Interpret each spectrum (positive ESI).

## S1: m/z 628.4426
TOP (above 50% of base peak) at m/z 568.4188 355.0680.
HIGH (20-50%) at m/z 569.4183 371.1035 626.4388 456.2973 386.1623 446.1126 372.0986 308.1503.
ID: Not annotated. Eluted at 576 s.

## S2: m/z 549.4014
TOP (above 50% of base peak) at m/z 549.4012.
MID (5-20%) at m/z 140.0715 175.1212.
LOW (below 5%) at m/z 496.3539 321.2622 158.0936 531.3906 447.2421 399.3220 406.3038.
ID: Precursor loses H2O to 531.3906. Small ions: 140.0715 C7H10NO2+. Eluted at 308 s.

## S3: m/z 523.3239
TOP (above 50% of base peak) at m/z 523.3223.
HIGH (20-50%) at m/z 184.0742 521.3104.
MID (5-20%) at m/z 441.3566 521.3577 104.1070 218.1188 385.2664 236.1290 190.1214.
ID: Small ions: 104.1070 C5H14NO+. Commonly read as 104.1070 (choline), though other structures fit. Eluted at 546 s.

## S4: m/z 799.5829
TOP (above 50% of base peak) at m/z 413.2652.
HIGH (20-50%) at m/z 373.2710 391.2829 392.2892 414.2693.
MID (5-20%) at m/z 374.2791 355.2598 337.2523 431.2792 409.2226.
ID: Best ion formula, uncertain: C50H80NaO6+. Eluted at 363 s.
Fragment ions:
- 413.2652 C24H38NaO4+
- 373.2710 C22H38NaO3+
- 355.2598 C22H36NaO2+
- 337.2523 C24H33O+

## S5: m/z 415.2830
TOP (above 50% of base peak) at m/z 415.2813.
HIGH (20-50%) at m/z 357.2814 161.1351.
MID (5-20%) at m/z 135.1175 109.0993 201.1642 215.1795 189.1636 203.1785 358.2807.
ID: Best ion formula, uncertain: C24H40NaO4+. Eluted at 382 s.

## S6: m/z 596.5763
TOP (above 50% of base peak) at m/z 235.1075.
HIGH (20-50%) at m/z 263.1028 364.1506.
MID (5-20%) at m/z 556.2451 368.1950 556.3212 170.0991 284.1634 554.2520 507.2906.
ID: No confident match or formula. Eluted at 304 s.

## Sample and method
Species: Mus musculus
Instrument: maXis
Run details: method: extraction ethanol-water (9:1); C18 positive ESI; genotype: specific pathogen free; extract: ethanol-water (9:1); sex: female; health: healthy
Project: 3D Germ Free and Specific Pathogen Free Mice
